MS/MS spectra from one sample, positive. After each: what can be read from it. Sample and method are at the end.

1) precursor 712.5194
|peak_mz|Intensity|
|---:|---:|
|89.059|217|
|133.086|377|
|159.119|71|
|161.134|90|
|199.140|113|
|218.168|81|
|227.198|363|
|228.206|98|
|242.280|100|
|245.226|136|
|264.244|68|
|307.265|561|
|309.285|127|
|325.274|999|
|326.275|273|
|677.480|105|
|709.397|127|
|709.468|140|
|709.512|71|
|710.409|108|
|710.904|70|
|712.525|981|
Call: Precursor loses H2O + NH3 to 677.480. By mass alone: 89.059 C4H9O2+. Observed at 6.7 min.

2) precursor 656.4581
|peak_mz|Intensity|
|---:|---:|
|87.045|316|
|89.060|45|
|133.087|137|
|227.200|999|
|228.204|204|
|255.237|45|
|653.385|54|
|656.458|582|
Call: [M+NH4]+ of C32H62O12; a weak lead is CCCCCCCCCCCC(=O)OCCOCCOCCOCCOCCOCCOCCOCCOCCOC(C)=O or something close to it. This scan alone may not settle the call. Confidence 0.66. Observed at 6.8 min.
Peak formulas, by exact mass: 656.458 C32H66NO12+ (precursor); 227.200 C14H27O2+; 89.060 C4H9O2+
Candidates for C32H62O12 [M+NH4]+, with the chance of each: CCCCCCCCCCCC(=O)OCCOCCOCCOCCOCCOCCOCCOCCOCCOC(C)=O 66%; other 34%

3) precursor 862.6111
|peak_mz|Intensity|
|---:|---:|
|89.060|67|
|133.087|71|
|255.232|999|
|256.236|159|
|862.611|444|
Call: [M+NH4]+ of C42H84O16; probably CCCCCCCCCCCCCC(=O)OCCOCCOCCOCCOCCOCCOCCOCCOCCOCCOCCOCCOCCOCCO or a near isomer. Confidence 0.78. Observed at 6.9 min.
Peak formulas, by exact mass: 862.611 C42H88NO16+ (precursor); 255.232 C16H31O2+; 89.060 C4H9O2+
Candidates for C42H84O16 [M+NH4]+, with the chance of each: CCCCCCCCCCCCCC(=O)OCCOCCOCCOCCOCCOCCOCCOCCOCCOCCOCCOCCOCCOCCO 78%; other 22%

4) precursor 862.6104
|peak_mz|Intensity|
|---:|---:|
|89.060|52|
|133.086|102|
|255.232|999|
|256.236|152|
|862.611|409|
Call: [M+NH4]+ of C42H84O16; probably CCCCCCCCCCCCCC(=O)OCCOCCOCCOCCOCCOCCOCCOCCOCCOCCOCCOCCOCCOCCO or a near isomer. Class: Fatty Acyls. Confidence 0.78. Observed at 6.8 min.
Peak formulas, by exact mass: 862.611 C42H88NO16+ (precursor); 255.232 C16H31O2+; 89.060 C4H9O2+
Candidates for C42H84O16 [M+NH4]+, with the chance of each: CCCCCCCCCCCCCC(=O)OCCOCCOCCOCCOCCOCCOCCOCCOCCOCCOCCOCCOCCOCCO 78%; other 22%

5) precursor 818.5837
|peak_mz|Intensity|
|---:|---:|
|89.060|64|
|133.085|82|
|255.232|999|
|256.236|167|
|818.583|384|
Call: [M+NH4]+ of C40H80O15; probably CCCCCCCCCCCCCC(=O)OCCOCCOCCOCCOCCOCCOCCOCCOCCOCCOCCOCCOCCO or a near isomer. Class: Fatty Acyls. Confidence 0.78. Observed at 6.9 min.
Peak formulas, by exact mass: 818.583 C40H84NO15+ (precursor); 255.232 C16H31O2+; 89.060 C4H9O2+
Candidates for C40H80O15 [M+NH4]+, with the chance of each: CCCCCCCCCCCCCC(=O)OCCOCCOCCOCCOCCOCCOCCOCCOCCOCCOCCOCCOCCO 78%; other 22%

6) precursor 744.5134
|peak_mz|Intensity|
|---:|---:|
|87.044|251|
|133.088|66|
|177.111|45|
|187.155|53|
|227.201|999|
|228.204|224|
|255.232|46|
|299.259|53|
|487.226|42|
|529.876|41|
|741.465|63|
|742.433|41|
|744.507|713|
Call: [M+NH4]+ of C36H70O14; a weak lead is CCCCCCCCCCCC(=O)OCCOCCOCCOCCOCCOCCOCCOCCOCCOCCOCCOC(C)=O or something close to it. Class: Fatty Acyls. Confidence 0.67. Observed at 6.8 min.
Peak formulas, by exact mass: 744.507 C36H74NO14+ (precursor); 299.259 C18H35O3+; 255.232 C16H31O2+; 227.201 C14H27O2+; 177.111 C8H17O4+; 87.044 C4H7O2+
Candidates for C36H70O14 [M+NH4]+, with the chance of each: CCCCCCCCCCCC(=O)OCCOCCOCCOCCOCCOCCOCCOCCOCCOCCOCCOC(C)=O 67%; other 33%

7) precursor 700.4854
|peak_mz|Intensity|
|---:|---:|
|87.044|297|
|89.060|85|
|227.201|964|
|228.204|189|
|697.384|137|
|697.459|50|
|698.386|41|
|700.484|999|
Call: [M+NH4]+ of C34H66O13; probably CCCCCCCCCCCC(=O)OCCOCCOCCOCCOCCOCCOCCOCCOCCOCCOC(C)=O or a near isomer. Confidence 0.75. Observed at 6.8 min.
Peak formulas, by exact mass: 700.484 C34H70NO13+ (precursor); 227.201 C14H27O2+; 89.060 C4H9O2+; 87.044 C4H7O2+
Candidates for C34H66O13 [M+NH4]+, with the chance of each: CCCCCCCCCCCC(=O)OCCOCCOCCOCCOCCOCCOCCOCCOCCOCCOC(C)=O 75%; other 25%

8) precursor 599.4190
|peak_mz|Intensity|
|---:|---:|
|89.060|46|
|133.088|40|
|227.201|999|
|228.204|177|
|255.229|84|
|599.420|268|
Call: Best ion formula, uncertain: C33H59O9+. This scan alone may not settle the call. Confidence 0.66. Observed at 6.8 min.
Peak formulas, by exact mass: 599.420 C33H59O9+ (precursor); 227.201 C14H27O2+
Candidates for C33H60O10 [M+H-H2O]+, with the chance of each: Nonoxynol-9, CCCCCCCCCc1ccc(OCCOCCOCCOCCOCCOCCOCCOCCOCCO)cc1 16%; other 84%

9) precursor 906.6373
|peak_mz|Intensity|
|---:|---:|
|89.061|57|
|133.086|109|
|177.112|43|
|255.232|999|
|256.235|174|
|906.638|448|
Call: [M+NH4]+ of C44H88O17; probably CCCCCCCCCCCCCC(=O)OCCOCCOCCOCCOCCOCCOCCOCCOCCOCCOCCOCCOCCOCCOCCO or a near isomer. Confidence 0.78. Observed at 6.9 min.
Peak formulas, by exact mass: 906.638 C44H92NO17+ (precursor); 255.232 C16H31O2+; 177.112 C8H17O4+
Candidates for C44H88O17 [M+NH4]+, with the chance of each: CCCCCCCCCCCCCC(=O)OCCOCCOCCOCCOCCOCCOCCOCCOCCOCCOCCOCCOCCOCCOCCO 78%; other 22%

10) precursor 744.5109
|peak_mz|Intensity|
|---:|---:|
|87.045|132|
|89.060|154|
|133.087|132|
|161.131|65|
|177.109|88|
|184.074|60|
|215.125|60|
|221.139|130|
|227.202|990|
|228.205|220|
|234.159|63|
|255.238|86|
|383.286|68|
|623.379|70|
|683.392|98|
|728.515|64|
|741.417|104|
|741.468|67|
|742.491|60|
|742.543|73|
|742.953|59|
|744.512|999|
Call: Best ion formula, uncertain: C36H74NO14+. Observed at 6.7 min.

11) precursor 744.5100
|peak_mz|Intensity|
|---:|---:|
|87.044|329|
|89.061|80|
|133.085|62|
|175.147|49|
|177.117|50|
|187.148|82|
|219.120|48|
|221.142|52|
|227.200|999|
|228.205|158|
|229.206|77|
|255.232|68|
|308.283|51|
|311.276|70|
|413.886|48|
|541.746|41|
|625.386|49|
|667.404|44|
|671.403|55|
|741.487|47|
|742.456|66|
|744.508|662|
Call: Best ion formula, uncertain: C36H74NO14+. Confidence 0.82. Observed at 6.8 min.
Peak formulas, by exact mass: 744.508 C36H74NO14+ (precursor); 255.232 C16H31O2+; 227.200 C14H27O2+; 187.148 C14H19+; 87.044 C4H7O2+
Candidates for C36H70O14 [M+NH4]+, with the chance of each: CCCCCCCCCCCC(=O)OCCOCCOCCOCCOCCOCCOCCOCCOCCOCCOCCOC(C)=O 8%; CCCCCCCCCCCC(=O)OCCOCCOCCOCCOCCOCCOCCOCCOCCOCCOCCC(=O)OC 4%; other 88%

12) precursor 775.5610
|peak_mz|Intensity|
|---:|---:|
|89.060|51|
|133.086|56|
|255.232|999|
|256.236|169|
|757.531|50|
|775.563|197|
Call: Best ion formula, uncertain: C39H81O14+. What was isolated is the M+2 isotope of that ion. Confidence 0.65. Observed at 6.9 min.

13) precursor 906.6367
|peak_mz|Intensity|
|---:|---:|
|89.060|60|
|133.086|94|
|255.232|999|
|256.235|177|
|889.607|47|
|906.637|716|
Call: [M+NH4]+ of C44H88O17; probably CCCCCCCCCCCCCC(=O)OCCOCCOCCOCCOCCOCCOCCOCCOCCOCCOCCOCCOCCOCCOCCO or a near isomer. Confidence 0.78. Observed at 6.8 min.
Peak formulas, by exact mass: 906.637 C44H92NO17+ (precursor); 889.607 C44H89O17+ (NH3 lost); 255.232 C16H31O2+; 89.060 C4H9O2+
Candidates for C44H88O17 [M+NH4]+, with the chance of each: CCCCCCCCCCCCCC(=O)OCCOCCOCCOCCOCCOCCOCCOCCOCCOCCOCCOCCOCCOCCOCCO 78%; other 22%

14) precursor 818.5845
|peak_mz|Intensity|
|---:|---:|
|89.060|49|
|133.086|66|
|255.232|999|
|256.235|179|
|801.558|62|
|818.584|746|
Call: [M+NH4]+ of C40H80O15; probably CCCCCCCCCCCCCC(=O)OCCOCCOCCOCCOCCOCCOCCOCCOCCOCCOCCOCCOCCO or a near isomer. Confidence 0.78. Observed at 6.9 min.
Peak formulas, by exact mass: 818.584 C40H84NO15+ (precursor); 801.558 C40H81O15+ (NH3 lost); 255.232 C16H31O2+; 89.060 C4H9O2+
Candidates for C40H80O15 [M+NH4]+, with the chance of each: CCCCCCCCCCCCCC(=O)OCCOCCOCCOCCOCCOCCOCCOCCOCCOCCOCCOCCOCCO 78%; other 22%

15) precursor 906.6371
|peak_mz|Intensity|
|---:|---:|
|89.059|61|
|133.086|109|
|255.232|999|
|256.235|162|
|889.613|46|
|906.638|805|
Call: [M+NH4]+ of C44H88O17; probably CCCCCCCCCCCCCC(=O)OCCOCCOCCOCCOCCOCCOCCOCCOCCOCCOCCOCCOCCOCCOCCO or a near isomer. Confidence 0.78. Observed at 6.8 min.
Peak formulas, by exact mass: 906.638 C44H92NO17+ (precursor); 889.613 C44H89O17+ (NH3 lost); 255.232 C16H31O2+; 89.059 C4H9O2+
Candidates for C44H88O17 [M+NH4]+, with the chance of each: CCCCCCCCCCCCCC(=O)OCCOCCOCCOCCOCCOCCOCCOCCOCCOCCOCCOCCOCCOCCOCCO 78%; other 22%

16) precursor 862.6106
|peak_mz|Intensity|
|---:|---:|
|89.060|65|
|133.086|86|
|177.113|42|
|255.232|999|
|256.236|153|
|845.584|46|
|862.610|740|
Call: [M+NH4]+ of C42H84O16; probably CCCCCCCCCCCCCC(=O)OCCOCCOCCOCCOCCOCCOCCOCCOCCOCCOCCOCCOCCOCCO or a near isomer. Confidence 0.78. Observed at 6.9 min.
Peak formulas, by exact mass: 862.610 C42H88NO16+ (precursor); 845.584 C42H85O16+ (NH3 lost); 255.232 C16H31O2+; 177.113 C8H17O4+; 89.060 C4H9O2+
Candidates for C42H84O16 [M+NH4]+, with the chance of each: CCCCCCCCCCCCCC(=O)OCCOCCOCCOCCOCCOCCOCCOCCOCCOCCOCCOCCOCCOCCO 78%; other 22%

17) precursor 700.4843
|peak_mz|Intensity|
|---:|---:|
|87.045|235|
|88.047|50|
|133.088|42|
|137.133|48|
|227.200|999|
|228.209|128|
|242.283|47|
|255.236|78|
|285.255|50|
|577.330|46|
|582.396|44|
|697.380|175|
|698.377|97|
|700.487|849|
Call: [M+NH4]+ of C34H66O13; probably CCCCCCCCCCCC(=O)OCCOCCOCCOCCOCCOCCOCCOCCOCCOCCOC(C)=O or a near isomer. Confidence 0.72. Observed at 6.8 min.
Peak formulas, by exact mass: 700.487 C34H70NO13+ (precursor); 242.283 C16H36N+; 227.200 C14H27O2+; 137.133 C10H17+
Candidates for C34H66O13 [M+NH4]+, with the chance of each: CCCCCCCCCCCC(=O)OCCOCCOCCOCCOCCOCCOCCOCCOCCOCCOC(C)=O 72%; other 28%

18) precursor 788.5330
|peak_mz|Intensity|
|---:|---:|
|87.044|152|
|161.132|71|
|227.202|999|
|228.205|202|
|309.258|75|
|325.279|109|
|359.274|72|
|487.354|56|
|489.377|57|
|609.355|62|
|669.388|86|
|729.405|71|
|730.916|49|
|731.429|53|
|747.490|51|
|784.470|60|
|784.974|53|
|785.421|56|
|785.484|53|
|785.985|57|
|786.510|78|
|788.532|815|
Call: Best ion formula, uncertain: C38H78NO15+. This scan alone may not settle the call. Observed at 6.7 min.

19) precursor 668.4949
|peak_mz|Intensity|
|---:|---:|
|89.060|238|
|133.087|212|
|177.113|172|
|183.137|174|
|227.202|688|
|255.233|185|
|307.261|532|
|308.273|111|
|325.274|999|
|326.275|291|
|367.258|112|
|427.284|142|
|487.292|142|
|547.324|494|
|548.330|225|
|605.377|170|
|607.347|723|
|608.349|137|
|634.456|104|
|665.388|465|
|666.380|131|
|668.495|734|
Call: Best ion formula, uncertain: C34H70NO11+. This spectrum alone may not be enough to confirm it. Observed at 6.8 min.

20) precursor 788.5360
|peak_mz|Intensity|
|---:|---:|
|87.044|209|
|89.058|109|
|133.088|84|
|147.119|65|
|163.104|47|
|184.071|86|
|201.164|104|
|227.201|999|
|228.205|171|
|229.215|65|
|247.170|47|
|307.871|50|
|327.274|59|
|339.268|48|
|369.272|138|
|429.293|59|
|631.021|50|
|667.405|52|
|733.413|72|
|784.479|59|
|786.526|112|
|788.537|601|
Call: [M+NH4]+ of C38H74O15; a weak lead is CCCCCCCCCCCC(=O)OCCOCCOCCOCCOCCOCCOCCOCCOCCOCCOCCOCCOC(C)=O or something close to it. This scan alone may not settle the call. Confidence 0.59. Observed at 6.8 min.
Peak formulas, by exact mass: 788.537 C38H78NO15+ (precursor); 339.268 C24H35O+; 247.170 C16H23O2+; 229.215 C14H29O2+; 227.201 C14H27O2+; 201.164 C15H21+; 87.044 C4H7O2+
Candidates for C38H74O15 [M+NH4]+, with the chance of each: CCCCCCCCCCCC(=O)OCCOCCOCCOCCOCCOCCOCCOCCOCCOCCOCCOCCOC(C)=O 59%; CCCCCCCCCCCC(=O)OCCOCCOCCOCCOCCOCCOCCOCCOCCOCCOCCOCCC(=O)OC 3%; other 38%

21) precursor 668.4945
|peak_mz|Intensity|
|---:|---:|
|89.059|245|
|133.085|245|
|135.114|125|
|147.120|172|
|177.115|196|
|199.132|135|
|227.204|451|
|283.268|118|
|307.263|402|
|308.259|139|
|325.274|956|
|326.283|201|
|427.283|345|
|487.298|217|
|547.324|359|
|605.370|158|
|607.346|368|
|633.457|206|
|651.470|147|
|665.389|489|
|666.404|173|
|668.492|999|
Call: Best ion formula, uncertain: C34H70NO11+. This spectrum alone may not be enough to confirm it. Confidence 0.61. Observed at 6.8 min.
Peak formulas, by exact mass: 668.492 C34H70NO11+ (precursor); 651.470 C34H67O11+ (NH3 lost); 633.457 C34H65O10+ (H2O + NH3 lost); 326.283 C23H36N+; 325.274 C20H37O3+; 308.259 C19H34NO2+; 307.263 C20H35O2+; 199.132 C11H19O3+; 177.115 C11H15NO+•; 89.059 C4H9O2+

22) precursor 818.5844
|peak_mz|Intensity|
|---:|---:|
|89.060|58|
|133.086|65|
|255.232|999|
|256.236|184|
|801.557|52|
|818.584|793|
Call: [M+NH4]+ of C40H80O15; probably CCCCCCCCCCCCCC(=O)OCCOCCOCCOCCOCCOCCOCCOCCOCCOCCOCCOCCOCCO or a near isomer. Confidence 0.78. Observed at 6.9 min.
Peak formulas, by exact mass: 818.584 C40H84NO15+ (precursor); 801.557 C40H81O15+ (NH3 lost); 255.232 C16H31O2+; 89.060 C4H9O2+
Candidates for C40H80O15 [M+NH4]+, with the chance of each: CCCCCCCCCCCCCC(=O)OCCOCCOCCOCCOCCOCCOCCOCCOCCOCCOCCOCCOCCO 78%; other 22%

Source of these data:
Species: Homo sapiens
MS platform: maXis impact HD
Extract: 90% ethanol-water
Method: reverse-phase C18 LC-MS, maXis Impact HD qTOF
Material: stool (fecal swab)
Title: American Gut Phase 1 - Metabolomics
